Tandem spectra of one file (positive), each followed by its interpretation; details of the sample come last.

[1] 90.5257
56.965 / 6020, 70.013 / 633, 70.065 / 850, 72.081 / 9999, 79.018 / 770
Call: No annotation. Observed at 50 s.

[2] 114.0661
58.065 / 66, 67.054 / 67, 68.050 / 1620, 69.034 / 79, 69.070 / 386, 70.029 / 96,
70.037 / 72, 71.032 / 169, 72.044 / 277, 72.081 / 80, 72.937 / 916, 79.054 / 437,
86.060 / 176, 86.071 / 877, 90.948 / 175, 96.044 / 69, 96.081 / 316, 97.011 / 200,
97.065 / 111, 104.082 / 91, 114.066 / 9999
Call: Ion formula C4H8N3O+; adduct and structure open. Observed at 54 s.

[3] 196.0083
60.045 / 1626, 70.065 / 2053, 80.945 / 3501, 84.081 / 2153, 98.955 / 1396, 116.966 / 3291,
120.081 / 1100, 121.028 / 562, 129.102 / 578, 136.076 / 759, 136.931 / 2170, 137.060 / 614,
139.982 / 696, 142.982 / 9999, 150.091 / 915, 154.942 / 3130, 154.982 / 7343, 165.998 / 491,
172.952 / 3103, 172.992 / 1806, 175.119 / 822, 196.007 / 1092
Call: Likely inorganic or metal-containing ion. Estimated probability 0.80. Observed at 53 s.

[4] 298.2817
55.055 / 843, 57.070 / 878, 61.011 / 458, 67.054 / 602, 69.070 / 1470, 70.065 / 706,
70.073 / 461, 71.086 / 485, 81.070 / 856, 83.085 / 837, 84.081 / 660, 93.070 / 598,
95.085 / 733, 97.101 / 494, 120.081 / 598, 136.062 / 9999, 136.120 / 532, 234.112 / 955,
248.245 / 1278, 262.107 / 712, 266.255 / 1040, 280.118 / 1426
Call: Ion formula probably C19H37O2+. What was isolated is the M+1 isotope of that ion. Observed at 58 s.

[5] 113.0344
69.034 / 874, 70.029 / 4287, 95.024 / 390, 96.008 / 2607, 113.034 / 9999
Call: Tentatively Uracil, O=c1cc[nH]c(=O)[nH]1 or a related isomer (C4H4N2O2, [M+H]+). Likely class: Diazines. Estimated probability 0.58. Observed at 55 s.
Peaks: 70.029 C3H4NO+ (loss of HNCO) | 95.024 C4H3N2O+ (loss of H2O) | 96.008 C4H2NO2+ (loss of NH3) | 113.034 C4H5N2O2+ precursor
Structure candidates for C4H4N2O2 [M+H]+, most likely first: Uracil, O=c1cc[nH]c(=O)[nH]1: 0.40 | other: 0.60

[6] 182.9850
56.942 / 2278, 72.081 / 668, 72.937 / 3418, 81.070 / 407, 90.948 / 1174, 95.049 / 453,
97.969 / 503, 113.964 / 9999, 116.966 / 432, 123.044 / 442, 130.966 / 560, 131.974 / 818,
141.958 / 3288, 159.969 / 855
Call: Likely inorganic or metal-containing ion. Estimated probability 0.80. Observed at 59 s.

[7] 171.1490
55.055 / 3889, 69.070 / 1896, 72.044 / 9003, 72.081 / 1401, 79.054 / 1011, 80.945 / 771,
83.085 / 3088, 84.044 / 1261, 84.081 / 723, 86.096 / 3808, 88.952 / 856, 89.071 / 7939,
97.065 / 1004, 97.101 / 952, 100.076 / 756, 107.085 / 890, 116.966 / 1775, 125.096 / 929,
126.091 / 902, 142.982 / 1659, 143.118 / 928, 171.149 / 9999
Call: Likely formula C9H18N2O ([M+H]+, ion C9H19N2O+). Estimated probability 0.88. Observed at 52 s.
Peaks: 55.055 C4H7+ | 69.070 C5H9+ | 72.044 C3H6NO+ (loss of C6H13N) | 72.081 C4H10N+ (loss of C5H9NO) | 79.054 C6H7+ (loss of C3H12N2O) | 83.085 C6H11+ (loss of C3H8N2O) | 84.044 C4H6NO+ (loss of C5H13N) | 84.081 C5H10N+ (loss of C4H9NO) | 86.096 C5H12N+ (loss of C4H7NO) | 89.071 C3H9N2O+ (loss of C6H10) | 97.065 C6H9O+ (loss of C3H10N2) | 97.101 C7H13+ (loss of C2H6N2O) | 100.076 C5H10NO+ (loss of C4H9N) | 107.085 C8H11+ (loss of CH8N2O) | 125.096 C8H13O+ (loss of CH6N2) | 126.091 C7H12NO+ (loss of C2H7N) | 143.118 C7H15N2O+ (loss of C2H4) | 171.149 C9H19N2O+ precursor
Structure candidates for C9H18N2O [M+H]+, most likely first: 3-Cyclohexyl-1,1-dimethylurea, CN(C)C(=O)NC1CCCCC1: 0.20 | other: 0.80

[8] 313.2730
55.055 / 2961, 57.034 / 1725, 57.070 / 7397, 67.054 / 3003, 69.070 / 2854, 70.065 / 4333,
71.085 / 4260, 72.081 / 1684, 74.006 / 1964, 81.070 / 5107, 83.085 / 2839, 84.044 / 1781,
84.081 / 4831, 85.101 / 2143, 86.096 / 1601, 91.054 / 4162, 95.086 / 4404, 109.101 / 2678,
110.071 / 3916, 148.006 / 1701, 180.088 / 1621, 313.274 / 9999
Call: Small ions: 110.071 C5H8N3+, 109.101 C8H13+, 95.086 C7H11+, 91.054 C7H7+, 86.096 C5H12N+, 85.101 C6H13+, 84.081 C5H10N+, 84.044 C4H6NO+, 83.085 C6H11+, 81.070 C6H9+, 72.081 C4H10N+, 71.085 C5H11+, 70.065 C4H8N+, 69.070 C5H9+, 67.054 C5H7+, 57.070 C4H9+, 57.034 C3H5O+, 55.055 C4H7+. Often a marker: 110.071 (histidine immonium), 91.054 (benzyl or tropylium), 86.096 (leucine or isoleucine immonium); isomers are possible. Observed at 54 s.

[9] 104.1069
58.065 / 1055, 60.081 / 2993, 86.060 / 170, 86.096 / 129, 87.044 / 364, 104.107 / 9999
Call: Tentatively Choline, C[N+](C)(C)CCO or a related isomer (C5H14NO, [M]+). Likely class: Organonitrogen compounds. Estimated probability 0.67. Observed at 57 s.
Peaks: 58.065 C3H8N+ (loss of C2H6O) | 60.081 C3H10N+ (loss of C2H4O) | 86.096 C5H12N+ (loss of H2O) | 104.107 C5H14NO+ precursor
Structure candidates for C5H14NO [M]+, most likely first: Choline, C[N+](C)(C)CCO: 0.47 | other: 0.53

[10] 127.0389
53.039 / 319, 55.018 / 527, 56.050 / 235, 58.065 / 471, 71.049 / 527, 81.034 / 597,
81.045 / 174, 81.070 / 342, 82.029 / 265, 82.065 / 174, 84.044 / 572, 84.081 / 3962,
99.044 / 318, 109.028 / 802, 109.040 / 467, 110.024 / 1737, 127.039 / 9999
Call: Neutral losses: H2O to 109.028, CH2O2 to 81.034. Small ions: 109.028 C6H5O2+, 99.044 C5H7O2+, 82.029 C4H4NO+, 81.034 C5H5O+, 71.049 C4H7O+, 55.018 C3H3O+, 53.039 C4H5+. Observed at 54 s.

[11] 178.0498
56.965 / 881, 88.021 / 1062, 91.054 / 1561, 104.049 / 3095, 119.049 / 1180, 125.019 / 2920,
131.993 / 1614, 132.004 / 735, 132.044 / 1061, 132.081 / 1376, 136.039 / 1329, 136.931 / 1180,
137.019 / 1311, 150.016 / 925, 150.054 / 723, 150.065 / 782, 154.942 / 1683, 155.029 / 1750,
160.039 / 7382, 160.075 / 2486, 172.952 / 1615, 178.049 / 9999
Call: Ion formula probably C9H8NO3+. Observed at 57 s.

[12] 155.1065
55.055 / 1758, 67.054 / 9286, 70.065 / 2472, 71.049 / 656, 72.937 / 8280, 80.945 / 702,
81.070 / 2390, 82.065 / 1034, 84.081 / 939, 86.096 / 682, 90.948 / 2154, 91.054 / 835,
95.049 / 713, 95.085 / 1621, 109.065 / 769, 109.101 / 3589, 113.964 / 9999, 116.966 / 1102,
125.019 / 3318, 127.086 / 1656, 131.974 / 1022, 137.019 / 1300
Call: Neutral losses: CH2O2 to 109.101, C2H4O2 to 95.085. Small ions: 127.086 C6H11N2O+, 109.101 C8H13+, 109.065 C7H9O+, 95.085 C7H11+, 95.049 C6H7O+, 86.096 C5H12N+, 84.081 C5H10N+, 82.065 C5H8N+, 81.070 C6H9+, 71.049 C4H7O+, 67.054 C5H7+, 55.055 C4H7+. Observed at 58 s.

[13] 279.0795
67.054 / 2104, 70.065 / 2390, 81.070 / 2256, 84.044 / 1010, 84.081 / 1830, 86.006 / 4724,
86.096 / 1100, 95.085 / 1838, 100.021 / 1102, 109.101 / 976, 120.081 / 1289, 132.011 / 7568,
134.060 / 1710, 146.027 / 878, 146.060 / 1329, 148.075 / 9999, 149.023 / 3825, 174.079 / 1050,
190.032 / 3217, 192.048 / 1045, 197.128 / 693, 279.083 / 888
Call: [M+H]+ of C13H14N2O3S, probably O=C(O)C1CSC(Cc2c[nH]c3ccc(O)cc23)N1. Likely class: Carboxylic acids and derivatives. Estimated probability 0.71. Observed at 52 s.
Peaks: 67.054 C5H7+ | 70.065 C4H8N+ | 81.070 C6H9+ | 84.044 C4H6NO+ | 84.081 C5H10N+ | 86.006 C3H4NS+ | 95.085 C7H11+ | 100.021 C4H6NS+ | 120.081 C8H10N+ | 132.011 C4H6NO2S+ (piece *C1NC(C(=O)O)CS1) | 134.060 C8H8NO+ (piece *c1c[nH]c2ccc(O)cc12) | 146.027 C5H8NO2S+ (piece *CC1NC(C(=O)O)CS1) | 146.060 C9H8NO+ (piece *Cc1c[nH]c2ccc(O)cc12) | 148.075 C9H10NO+ (piece *Cc1c[nH]c2ccc(O)cc12) | 149.023 C8H5O3+ | 174.079 C10H10N2O+• | 190.032 C10H8NOS+ (loss of C3H7NO2) | 192.048 C10H10NOS+ (loss of C3H5NO2)
Structure candidates for C13H14N2O3S [M+H]+, most likely first: O=C(O)C1CSC(Cc2c[nH]c3ccc(O)cc23)N1: 0.71 | other: 0.29

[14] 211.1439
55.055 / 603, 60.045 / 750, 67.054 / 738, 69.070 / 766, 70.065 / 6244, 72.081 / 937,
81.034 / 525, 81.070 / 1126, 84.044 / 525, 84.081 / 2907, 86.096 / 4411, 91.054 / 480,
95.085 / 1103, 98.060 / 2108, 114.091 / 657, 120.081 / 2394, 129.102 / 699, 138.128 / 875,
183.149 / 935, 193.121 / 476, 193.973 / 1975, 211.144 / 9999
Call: Likely Cyclo(proline-leucine), CC(C)CC1NC(=O)C2CCCN2C1=O or a close isomer (C11H18N2O2, [M+H]+). Likely class: Carboxylic acids and derivatives. Estimated probability 0.85. Observed at 48 s.
Peaks: 55.055 C4H7+ | 60.045 C2H6NO+ | 67.054 C5H7+ | 69.070 C5H9+ | 70.065 C4H8N+ | 72.081 C4H10N+ | 81.034 C5H5O+ | 81.070 C6H9+ | 84.044 C4H6NO+ | 84.081 C5H10N+ | 86.096 C5H12N+ | 91.054 C7H7+ | 95.085 C7H11+ | 98.060 C5H8NO+ | 114.091 C6H12NO+ (loss of C5H7NO) | 120.081 C8H10N+ (loss of C3H9NO2) | 129.102 C6H13N2O+ (loss of C5H6O) | 138.128 C9H16N+ (loss of C2H3NO2) | 183.149 C10H19N2O+ (loss of CO) | 211.144 C11H19N2O2+ precursor
Structure candidates for C11H18N2O2 [M+H]+, most likely first: Cyclo(proline-leucine), CC(C)CC1NC(=O)C2CCCN2C1=O: 0.35 | other: 0.65

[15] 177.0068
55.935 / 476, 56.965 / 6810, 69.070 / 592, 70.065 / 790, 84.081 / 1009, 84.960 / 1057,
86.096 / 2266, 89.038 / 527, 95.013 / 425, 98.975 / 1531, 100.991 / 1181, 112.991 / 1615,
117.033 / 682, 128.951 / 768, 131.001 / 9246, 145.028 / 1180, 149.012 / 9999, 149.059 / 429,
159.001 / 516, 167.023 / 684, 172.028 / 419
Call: Reads as calcium adduct ion (CaC4H9O5+). Estimated probability 0.95. Observed at 51 s.

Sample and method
Organism or sample type: Mus musculus
Mass spectrometer: Q Exactive
Preparation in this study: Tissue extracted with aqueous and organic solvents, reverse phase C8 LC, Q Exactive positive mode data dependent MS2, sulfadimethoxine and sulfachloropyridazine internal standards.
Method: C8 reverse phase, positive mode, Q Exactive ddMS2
Time: 89 days post infection
Setting: ileum
Material: small intestine tissue
Health: Chagas disease
Distance from anus: 15 cm
Treatment: Trypanosoma cruzi infection
Study: Mice GIMap Small-Intestine Positive
